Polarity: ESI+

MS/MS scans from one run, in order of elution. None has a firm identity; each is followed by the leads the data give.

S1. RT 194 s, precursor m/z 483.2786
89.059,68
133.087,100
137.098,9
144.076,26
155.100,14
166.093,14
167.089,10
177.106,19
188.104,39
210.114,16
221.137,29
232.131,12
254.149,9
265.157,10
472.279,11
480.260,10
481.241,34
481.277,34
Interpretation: Fragments with one fitting formula: 89.059 C4H9O2+. Commonly read as 89.059 (polyethylene glycol unit), though other structures fit. No confident formula. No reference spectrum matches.

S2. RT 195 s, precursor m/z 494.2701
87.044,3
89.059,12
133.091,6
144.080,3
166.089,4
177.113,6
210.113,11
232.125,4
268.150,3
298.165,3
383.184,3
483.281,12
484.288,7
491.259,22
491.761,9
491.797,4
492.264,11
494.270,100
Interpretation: Fragments with one fitting formula: 89.059 C4H9O2+, 87.044 C4H7O2+. Commonly read as 89.059 (polyethylene glycol unit), though other structures fit. No confident formula. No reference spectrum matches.

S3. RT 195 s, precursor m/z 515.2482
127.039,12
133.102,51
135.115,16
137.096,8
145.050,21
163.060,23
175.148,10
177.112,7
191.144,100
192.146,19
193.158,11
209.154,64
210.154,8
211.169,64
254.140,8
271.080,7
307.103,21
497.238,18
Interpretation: Likely formula C25H38O11 ([M+H]+, ion C25H39O11+).
Annotated peaks: 497.238: C25H37O10+ loss of H2O | 307.103: C12H19O9+ | 271.080: C12H15O7+ | 211.169: C13H23O2+ | 209.154: C13H21O2+ | 193.158: C13H21O+ | 177.112: C8H17O4+ | 175.148: C13H19+ | 163.060: C6H11O5+ | 137.096: C9H13O+ | 127.039: C6H7O3+
Chance of each structure for C25H38O11 [M+H]+: 9% CC1=CC(=O)CC(C)(C)C1C=CC(C)OC1OC(CO)C(O)C(OC(=O)CC(C)(O)CC(=O)O)C1O (in silico) | 9% CC1=CC(=O)CC(C)(C)C1C=CC(C)OC1OC(COC(=O)CC(C)(O)CC(=O)O)C(O)C(O)C1O (in silico) | 82% not listed

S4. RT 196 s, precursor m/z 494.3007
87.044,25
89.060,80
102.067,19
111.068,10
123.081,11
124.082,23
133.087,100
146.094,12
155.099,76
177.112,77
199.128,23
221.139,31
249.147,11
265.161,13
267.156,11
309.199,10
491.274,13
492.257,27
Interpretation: Fragments with one fitting formula: 89.060 C4H9O2+, 87.044 C4H7O2+. Commonly read as 89.060 (polyethylene glycol unit), though other structures fit. No confident formula. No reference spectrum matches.

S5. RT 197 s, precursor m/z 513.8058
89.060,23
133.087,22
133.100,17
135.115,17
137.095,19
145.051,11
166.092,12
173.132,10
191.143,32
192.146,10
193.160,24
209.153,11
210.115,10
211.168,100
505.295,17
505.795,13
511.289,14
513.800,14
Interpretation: Fragments with one fitting formula: 173.132 C13H17+, 145.051 C7H5N4+, 89.060 C4H9O2+. Commonly read as 89.060 (polyethylene glycol unit), though other structures fit. No confident formula. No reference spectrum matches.

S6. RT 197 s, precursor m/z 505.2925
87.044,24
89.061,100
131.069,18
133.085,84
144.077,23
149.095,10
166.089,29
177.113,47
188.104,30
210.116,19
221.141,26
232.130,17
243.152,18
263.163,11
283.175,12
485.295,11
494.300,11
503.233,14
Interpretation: Fragments with one fitting formula: 144.077 C5H10N3O2+, 87.044 C4H7O2+. No confident formula. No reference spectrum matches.

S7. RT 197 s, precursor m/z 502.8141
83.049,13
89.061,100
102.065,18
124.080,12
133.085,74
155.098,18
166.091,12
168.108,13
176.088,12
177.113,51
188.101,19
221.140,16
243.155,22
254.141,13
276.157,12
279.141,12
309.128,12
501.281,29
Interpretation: Fragments with one fitting formula: 102.065 C3H8N3O+, 83.049 C5H7O+. No confident formula. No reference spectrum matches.

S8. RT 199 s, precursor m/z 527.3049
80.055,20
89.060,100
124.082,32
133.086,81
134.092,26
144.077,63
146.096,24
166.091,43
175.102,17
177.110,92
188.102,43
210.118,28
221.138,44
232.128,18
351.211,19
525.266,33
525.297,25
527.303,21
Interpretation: Ion formula probably C24H47O12+. A better scan would help confirm this. Much of the strong signal is not assigned to this ion.
